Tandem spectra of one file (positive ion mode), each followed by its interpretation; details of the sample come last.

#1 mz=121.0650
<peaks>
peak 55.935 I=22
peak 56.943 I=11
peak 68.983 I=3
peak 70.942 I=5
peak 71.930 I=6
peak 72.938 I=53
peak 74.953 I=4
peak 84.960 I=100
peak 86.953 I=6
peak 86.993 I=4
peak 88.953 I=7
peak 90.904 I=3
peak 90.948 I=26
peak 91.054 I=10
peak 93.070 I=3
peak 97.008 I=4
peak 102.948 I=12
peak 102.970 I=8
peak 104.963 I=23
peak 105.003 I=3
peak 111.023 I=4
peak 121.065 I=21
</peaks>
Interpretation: Best ion formula, uncertain: C8H9O+. The call may need more than this one scan. Some main peaks are unassigned, so the spectrum may be mixed. Elutes at 8.7 min.

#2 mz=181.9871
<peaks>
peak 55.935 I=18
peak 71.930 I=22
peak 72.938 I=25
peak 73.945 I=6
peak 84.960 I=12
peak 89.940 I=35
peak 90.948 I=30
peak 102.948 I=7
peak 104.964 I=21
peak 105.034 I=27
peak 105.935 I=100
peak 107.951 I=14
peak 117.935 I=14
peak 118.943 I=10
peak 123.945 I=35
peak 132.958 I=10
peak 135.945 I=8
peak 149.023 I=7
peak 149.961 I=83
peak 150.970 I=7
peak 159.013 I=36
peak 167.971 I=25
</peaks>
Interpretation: Reads as inorganic or metal-containing ion. Elutes at 8.7 min.

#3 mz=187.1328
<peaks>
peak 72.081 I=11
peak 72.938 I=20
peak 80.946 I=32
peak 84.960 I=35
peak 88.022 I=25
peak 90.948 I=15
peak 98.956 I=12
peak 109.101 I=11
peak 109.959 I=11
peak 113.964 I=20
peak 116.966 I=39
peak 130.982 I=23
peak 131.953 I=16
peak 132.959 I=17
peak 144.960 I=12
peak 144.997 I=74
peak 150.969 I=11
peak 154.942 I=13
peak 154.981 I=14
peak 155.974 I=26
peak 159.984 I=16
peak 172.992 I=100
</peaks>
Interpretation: Best ion formula, uncertain: C10H19O3+. The call may need more than this one scan. Some main peaks are unassigned, so the spectrum may be mixed. Elutes at 8.7 min.

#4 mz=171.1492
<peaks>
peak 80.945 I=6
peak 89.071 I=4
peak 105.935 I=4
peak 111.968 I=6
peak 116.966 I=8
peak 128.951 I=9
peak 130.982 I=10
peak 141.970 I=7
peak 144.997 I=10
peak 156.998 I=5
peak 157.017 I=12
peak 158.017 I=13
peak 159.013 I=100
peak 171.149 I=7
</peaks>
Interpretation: Best ion formula, uncertain: C9H19N2O+. The call may need more than this one scan. Some main peaks are unassigned, so the spectrum may be mixed. Elutes at 8.7 min.

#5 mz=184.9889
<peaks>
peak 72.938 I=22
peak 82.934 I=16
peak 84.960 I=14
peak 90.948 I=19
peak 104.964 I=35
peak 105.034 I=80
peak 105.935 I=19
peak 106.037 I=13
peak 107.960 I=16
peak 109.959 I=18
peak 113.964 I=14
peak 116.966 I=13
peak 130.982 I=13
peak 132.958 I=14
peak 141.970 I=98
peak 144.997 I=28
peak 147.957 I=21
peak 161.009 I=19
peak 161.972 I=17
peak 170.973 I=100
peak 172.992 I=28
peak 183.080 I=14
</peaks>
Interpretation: Reads as inorganic or metal-containing ion. Elutes at 8.8 min.

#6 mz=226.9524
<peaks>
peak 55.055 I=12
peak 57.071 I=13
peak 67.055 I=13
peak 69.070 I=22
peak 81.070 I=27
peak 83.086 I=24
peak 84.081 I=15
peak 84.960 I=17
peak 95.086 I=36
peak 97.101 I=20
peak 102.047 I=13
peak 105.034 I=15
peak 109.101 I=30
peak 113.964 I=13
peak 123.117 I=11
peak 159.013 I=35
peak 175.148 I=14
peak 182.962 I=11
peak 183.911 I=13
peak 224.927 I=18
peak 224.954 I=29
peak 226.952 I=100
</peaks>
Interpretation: No confident formula. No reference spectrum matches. Elutes at 8.8 min.

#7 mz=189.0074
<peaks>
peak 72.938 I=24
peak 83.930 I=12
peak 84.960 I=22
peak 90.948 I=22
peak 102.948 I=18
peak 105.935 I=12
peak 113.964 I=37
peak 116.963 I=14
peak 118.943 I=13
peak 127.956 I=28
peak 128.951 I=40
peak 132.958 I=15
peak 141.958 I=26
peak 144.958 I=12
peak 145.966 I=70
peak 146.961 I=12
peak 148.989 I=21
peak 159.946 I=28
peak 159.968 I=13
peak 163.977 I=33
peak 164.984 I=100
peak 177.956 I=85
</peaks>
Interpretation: Reads as inorganic or metal-containing ion. Elutes at 8.8 min.

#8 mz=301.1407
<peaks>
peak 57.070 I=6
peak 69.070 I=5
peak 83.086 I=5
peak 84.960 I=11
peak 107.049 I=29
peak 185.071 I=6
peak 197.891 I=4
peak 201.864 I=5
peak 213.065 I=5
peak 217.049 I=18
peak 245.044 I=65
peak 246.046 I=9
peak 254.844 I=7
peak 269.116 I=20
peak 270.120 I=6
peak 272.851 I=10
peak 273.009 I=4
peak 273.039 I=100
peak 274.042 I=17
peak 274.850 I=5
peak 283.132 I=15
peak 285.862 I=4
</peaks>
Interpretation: Composition C16H22NaO4+; not identified further. Another ion of the same compound would help confirm this. Elutes at 8.9 min.

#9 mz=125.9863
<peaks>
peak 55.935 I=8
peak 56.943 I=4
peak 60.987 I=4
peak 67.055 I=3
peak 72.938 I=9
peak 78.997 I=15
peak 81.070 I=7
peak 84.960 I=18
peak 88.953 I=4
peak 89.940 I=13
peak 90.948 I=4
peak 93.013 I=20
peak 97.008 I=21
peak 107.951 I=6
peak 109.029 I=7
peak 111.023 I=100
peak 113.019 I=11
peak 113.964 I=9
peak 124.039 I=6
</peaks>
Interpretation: Likely calcium adduct ion: CaC3H4NO2+. Elutes at 8.9 min.

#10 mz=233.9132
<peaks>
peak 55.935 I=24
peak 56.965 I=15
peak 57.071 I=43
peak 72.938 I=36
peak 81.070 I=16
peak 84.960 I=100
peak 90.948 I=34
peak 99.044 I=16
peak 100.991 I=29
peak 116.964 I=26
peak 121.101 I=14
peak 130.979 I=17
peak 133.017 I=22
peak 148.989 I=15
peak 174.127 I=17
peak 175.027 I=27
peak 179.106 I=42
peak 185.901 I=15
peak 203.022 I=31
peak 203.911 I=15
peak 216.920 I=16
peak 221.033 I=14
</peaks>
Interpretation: No confident formula. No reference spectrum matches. Elutes at 8.9 min.

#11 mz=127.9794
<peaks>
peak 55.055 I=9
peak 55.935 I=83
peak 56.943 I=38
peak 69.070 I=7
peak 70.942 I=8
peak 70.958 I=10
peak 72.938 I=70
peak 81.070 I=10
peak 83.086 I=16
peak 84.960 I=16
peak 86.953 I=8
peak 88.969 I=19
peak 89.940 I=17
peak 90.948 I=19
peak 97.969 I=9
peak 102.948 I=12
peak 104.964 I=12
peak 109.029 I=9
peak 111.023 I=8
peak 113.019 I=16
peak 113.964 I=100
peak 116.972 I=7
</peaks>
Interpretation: Likely iron adduct ion: FeC3H6NO+. Elutes at 8.9 min.

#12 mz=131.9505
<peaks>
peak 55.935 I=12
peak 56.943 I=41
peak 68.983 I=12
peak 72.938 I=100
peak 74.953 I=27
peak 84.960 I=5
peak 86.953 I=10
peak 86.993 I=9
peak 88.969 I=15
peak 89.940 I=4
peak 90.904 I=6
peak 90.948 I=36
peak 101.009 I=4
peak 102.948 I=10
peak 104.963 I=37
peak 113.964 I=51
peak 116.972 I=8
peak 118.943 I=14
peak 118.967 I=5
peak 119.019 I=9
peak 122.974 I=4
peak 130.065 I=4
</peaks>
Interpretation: Reads as inorganic or metal-containing ion. Elutes at 8.9 min.

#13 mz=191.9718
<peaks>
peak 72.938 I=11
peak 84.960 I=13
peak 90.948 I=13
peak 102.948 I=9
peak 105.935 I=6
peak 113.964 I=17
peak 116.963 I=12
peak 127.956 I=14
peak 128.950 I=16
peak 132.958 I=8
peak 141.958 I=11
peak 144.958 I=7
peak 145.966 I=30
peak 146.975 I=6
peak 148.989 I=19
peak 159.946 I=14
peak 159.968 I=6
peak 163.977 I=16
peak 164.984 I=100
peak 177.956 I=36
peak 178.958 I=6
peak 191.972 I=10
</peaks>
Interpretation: Reads as inorganic or metal-containing ion. Elutes at 8.9 min.

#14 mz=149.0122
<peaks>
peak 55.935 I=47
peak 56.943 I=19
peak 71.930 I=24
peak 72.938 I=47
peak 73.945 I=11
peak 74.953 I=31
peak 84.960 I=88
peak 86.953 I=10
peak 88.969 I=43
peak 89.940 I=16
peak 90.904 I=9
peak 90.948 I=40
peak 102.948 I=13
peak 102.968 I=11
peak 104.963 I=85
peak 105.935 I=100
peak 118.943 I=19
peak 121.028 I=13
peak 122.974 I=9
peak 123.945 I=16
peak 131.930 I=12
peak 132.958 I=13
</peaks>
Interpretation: Reads as inorganic or metal-containing ion. Elutes at 8.9 min.

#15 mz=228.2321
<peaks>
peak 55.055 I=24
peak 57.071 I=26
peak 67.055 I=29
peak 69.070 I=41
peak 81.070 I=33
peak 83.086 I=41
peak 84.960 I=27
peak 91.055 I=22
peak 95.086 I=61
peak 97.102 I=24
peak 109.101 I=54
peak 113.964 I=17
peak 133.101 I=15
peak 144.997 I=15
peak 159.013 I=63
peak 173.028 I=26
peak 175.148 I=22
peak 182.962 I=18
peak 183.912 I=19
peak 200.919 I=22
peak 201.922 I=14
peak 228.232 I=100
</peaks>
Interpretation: Best ion formula, uncertain: C14H30NO+. Elutes at 9.0 min.
Peak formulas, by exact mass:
55.055 C4H7+
57.071 C4H9+
67.055 C5H7+
69.070 C5H9+
81.070 C6H9+
83.086 C6H11+
95.086 C7H11+
97.102 C7H13+
109.101 C8H13+
228.232 C14H30NO+ (precursor)

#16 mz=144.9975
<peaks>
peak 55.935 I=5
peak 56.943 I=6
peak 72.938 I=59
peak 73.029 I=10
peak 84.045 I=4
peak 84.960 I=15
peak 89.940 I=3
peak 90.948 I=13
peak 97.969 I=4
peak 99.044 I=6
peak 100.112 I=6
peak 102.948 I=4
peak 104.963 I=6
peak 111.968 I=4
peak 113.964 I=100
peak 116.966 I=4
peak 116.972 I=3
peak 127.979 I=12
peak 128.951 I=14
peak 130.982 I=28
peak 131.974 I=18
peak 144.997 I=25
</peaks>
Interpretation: Reads as inorganic or metal-containing ion. Elutes at 9.0 min.

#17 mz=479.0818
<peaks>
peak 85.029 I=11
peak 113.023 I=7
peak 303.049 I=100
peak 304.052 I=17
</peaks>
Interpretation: Composition C21H19O13+; not identified further. Elutes at 9.0 min.

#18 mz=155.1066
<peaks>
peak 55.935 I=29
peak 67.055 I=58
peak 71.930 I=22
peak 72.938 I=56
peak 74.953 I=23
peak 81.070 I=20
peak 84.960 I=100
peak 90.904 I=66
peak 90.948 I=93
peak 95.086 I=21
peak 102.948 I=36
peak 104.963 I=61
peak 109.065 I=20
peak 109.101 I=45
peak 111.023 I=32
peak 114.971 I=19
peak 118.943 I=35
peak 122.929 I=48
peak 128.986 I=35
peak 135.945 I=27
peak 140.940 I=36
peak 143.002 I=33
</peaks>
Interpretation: Ion C9H15O2+, likely [M+H]+ of C9H14O2; structure open. Some main peaks are unassigned, so the spectrum may be mixed. Elutes at 9.0 min.

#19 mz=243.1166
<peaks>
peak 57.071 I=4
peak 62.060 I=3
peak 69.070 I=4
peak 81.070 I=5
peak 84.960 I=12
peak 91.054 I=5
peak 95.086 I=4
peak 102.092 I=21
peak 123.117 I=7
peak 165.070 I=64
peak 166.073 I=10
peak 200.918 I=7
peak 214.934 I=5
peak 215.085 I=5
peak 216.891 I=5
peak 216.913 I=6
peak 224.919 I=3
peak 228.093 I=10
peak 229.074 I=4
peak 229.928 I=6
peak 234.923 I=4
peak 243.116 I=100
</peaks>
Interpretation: [M+H-H2O]+ of C19H16O; best candidate, uncertain: Triphenylmethanol, OC(c1ccccc1)(c1ccccc1)c1ccccc1. Elutes at 9.0 min.
Candidates, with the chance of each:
Triphenylmethanol, OC(c1ccccc1)(c1ccccc1)c1ccccc1 as [M+H-H2O]+ 0.56
9-phenyl-9H-fluorene, c1ccc(C2c3ccccc3-c3ccccc32)cc1 as [M+H]+ 0.03
other 0.41
Peak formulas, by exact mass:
91.054 C7H7+
165.070 C13H9+ (C6H6 lost)
228.093 C18H12+•
243.116 C19H15+ (precursor)

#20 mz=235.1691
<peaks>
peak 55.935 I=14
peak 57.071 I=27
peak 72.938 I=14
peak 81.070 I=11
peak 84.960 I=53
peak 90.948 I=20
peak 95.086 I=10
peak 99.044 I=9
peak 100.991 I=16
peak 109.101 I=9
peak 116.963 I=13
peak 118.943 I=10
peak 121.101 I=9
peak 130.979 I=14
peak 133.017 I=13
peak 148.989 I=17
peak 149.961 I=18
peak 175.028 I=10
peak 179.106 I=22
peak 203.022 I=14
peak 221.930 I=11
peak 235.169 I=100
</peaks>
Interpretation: Best ion formula, uncertain: C15H23O2+. Some main peaks are unassigned, so the spectrum may be mixed. Elutes at 9.0 min.

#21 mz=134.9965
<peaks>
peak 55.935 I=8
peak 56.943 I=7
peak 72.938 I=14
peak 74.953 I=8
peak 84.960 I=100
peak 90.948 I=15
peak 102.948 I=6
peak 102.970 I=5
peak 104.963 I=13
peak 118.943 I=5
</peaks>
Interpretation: Reads as inorganic or metal-containing ion. Elutes at 9.0 min.

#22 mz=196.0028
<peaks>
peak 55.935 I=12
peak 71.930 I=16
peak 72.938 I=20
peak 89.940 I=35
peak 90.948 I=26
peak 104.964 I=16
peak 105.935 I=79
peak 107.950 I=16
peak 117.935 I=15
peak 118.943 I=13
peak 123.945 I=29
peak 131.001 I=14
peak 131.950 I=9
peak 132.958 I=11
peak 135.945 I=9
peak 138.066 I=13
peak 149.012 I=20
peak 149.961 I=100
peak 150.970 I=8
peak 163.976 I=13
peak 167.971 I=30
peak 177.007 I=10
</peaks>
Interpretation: Reads as inorganic or metal-containing ion. Elutes at 9.0 min.

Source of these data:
Species: Nelumbo nucifera
Instrument: Q Exactive
Study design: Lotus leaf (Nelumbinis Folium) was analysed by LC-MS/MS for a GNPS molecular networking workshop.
Method: Q Exactive
Material: leaf
Study: Workshop molecular network
